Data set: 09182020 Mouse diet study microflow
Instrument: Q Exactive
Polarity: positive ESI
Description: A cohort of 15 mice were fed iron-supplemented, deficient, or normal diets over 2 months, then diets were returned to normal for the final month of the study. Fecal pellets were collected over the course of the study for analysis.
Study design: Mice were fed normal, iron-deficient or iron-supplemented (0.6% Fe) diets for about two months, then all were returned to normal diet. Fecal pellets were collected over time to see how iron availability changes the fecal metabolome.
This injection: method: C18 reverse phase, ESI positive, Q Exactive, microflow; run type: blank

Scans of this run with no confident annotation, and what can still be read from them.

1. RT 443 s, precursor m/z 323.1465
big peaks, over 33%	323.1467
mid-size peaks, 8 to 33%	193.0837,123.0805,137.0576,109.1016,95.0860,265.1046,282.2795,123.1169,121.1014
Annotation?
Ion C15H24NaO6+, likely [M+Na]+ of C15H24O6; structure open.
Peaks: 323.1467 precursor; 265.1046 C12H18NaO5+; 193.0837 C9H14NaO3+; 109.1016 C8H13+; 95.0860 C7H11+

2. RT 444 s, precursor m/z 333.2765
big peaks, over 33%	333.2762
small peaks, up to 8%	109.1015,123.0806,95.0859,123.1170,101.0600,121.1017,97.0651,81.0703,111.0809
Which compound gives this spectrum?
Ion C20H38NaO2+, likely [M+Na]+ of C20H38O2; structure open. Another ion of the same compound would help confirm this.
Peaks: 333.2762 precursor; 111.0809 C7H11O+; 109.1015 C8H13+; 101.0600 C5H9O2+; 97.0651 C6H9O+; 95.0859 C7H11+; 81.0703 C6H9+

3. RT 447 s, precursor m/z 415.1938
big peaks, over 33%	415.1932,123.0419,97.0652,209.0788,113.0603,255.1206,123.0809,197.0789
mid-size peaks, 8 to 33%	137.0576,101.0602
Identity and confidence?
Ion C18H32NaO9+, likely [M+Na]+ of C18H32O9; structure open.
Peaks: 415.1932 precursor; 255.1206 C11H20NaO5+; 209.0788 C9H14NaO4+; 197.0789 C8H14NaO4+; 113.0603 C6H9O2+; 101.0602 C5H9O2+; 97.0652 C6H9O+

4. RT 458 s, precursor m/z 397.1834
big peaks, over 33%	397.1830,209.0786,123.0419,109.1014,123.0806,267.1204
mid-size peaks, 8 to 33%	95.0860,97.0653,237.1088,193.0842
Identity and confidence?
Ion C18H30NaO8+, likely [M+Na]+ of C18H30O8; structure open. A better scan would help confirm this.
Peaks: 397.1830 precursor; 267.1204 C12H20NaO5+; 209.0786 C9H14NaO4+; 193.0842 C9H14NaO3+; 109.1014 C8H13+; 97.0653 C6H9O+; 95.0860 C7H11+

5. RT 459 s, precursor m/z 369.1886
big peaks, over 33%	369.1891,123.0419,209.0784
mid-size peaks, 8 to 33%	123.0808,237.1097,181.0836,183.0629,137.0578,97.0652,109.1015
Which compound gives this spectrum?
Ion C17H30NaO7+, likely [M+Na]+ of C17H30O7; structure open.
Peaks: 369.1891 precursor; 237.1097 C11H18NaO4+; 209.0784 C9H14NaO4+; 183.0629 C7H12NaO4+; 181.0836 C8H14NaO3+; 109.1015 C8H13+; 97.0652 C6H9O+

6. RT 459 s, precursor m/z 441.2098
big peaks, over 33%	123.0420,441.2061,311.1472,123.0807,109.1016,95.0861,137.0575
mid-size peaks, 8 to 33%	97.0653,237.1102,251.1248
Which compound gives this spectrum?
Small ions: 109.1016 C8H13+, 97.0653 C6H9O+, 95.0861 C7H11+. Candidate ion formulas, none certain: C20H34NaO9+, score 0.12.

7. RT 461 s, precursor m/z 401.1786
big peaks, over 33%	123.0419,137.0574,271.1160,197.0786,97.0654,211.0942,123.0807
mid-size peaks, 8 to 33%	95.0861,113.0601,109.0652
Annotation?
Best ion formula, uncertain: C17H30NaO9+. Another ion of the same compound would help confirm this.
Peaks: 271.1160 C11H20NaO6+; 211.0942 C9H16NaO4+; 197.0786 C8H14NaO4+; 113.0601 C6H9O2+; 109.0652 C7H9O+; 97.0654 C6H9O+; 95.0861 C7H11+

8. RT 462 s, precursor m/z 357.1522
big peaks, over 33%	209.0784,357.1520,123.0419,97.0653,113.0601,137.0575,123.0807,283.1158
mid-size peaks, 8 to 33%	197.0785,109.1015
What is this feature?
Small ions: 113.0601 C6H9O2+, 109.1015 C8H13+, 97.0653 C6H9O+. Candidate ion formulas, none certain: C15H26NaO8+, score 0.38.

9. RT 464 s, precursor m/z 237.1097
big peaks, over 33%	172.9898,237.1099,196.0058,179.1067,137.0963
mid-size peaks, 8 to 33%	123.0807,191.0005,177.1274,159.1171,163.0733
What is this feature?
Best ion formula, uncertain: C11H18NaO4+. Possibly formed in the source.

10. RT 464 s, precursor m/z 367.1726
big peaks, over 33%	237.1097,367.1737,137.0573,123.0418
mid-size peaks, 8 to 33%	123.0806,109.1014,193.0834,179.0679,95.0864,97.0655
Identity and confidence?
Best ion formula, uncertain: C17H28NaO7+.
Peaks: 367.1737 precursor; 237.1097 C11H18NaO4+; 193.0834 C9H14NaO3+; 179.0679 C8H12NaO3+; 109.1014 C8H13+; 97.0655 C6H9O+; 95.0864 C7H11+

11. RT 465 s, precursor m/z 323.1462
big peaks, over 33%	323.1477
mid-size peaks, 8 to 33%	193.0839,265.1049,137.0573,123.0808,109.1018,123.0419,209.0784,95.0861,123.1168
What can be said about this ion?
Ion C15H24NaO6+, likely [M+Na]+ of C15H24O6; structure open.
Peaks: 323.1477 precursor; 265.1049 C12H18NaO5+; 209.0784 C9H14NaO4+; 193.0839 C9H14NaO3+; 109.1018 C8H13+; 95.0861 C7H11+

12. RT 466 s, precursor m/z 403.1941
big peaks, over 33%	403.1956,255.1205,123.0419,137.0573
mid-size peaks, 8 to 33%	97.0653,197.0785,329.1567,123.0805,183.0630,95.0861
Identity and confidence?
Best ion formula, uncertain: C17H32NaO9+.
Peaks: 403.1956 precursor; 255.1205 C11H20NaO5+; 197.0785 C8H14NaO4+; 183.0630 C7H12NaO4+; 97.0653 C6H9O+; 95.0861 C7H11+

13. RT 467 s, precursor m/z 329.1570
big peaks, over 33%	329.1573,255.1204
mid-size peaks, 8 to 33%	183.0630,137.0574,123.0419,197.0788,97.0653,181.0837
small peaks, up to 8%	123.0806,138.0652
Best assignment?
Ion C14H26NaO7+, likely [M+Na]+ of C14H26O7; structure open.
Peaks: 329.1573 precursor; 255.1204 C11H20NaO5+; 197.0788 C8H14NaO4+; 183.0630 C7H12NaO4+; 181.0837 C8H14NaO3+; 97.0653 C6H9O+

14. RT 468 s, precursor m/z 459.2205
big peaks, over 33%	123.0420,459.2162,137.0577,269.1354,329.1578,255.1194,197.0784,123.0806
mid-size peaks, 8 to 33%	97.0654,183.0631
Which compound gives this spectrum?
Small ions: 97.0654 C6H9O+.

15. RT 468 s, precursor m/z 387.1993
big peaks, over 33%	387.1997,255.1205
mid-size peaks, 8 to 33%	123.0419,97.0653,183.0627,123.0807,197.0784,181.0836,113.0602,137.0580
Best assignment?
Ion C17H32NaO8+, likely [M+Na]+ of C17H32O8; structure open.
Peaks: 387.1997 precursor; 255.1205 C11H20NaO5+; 197.0784 C8H14NaO4+; 183.0627 C7H12NaO4+; 181.0836 C8H14NaO3+; 113.0602 C6H9O2+; 97.0653 C6H9O+
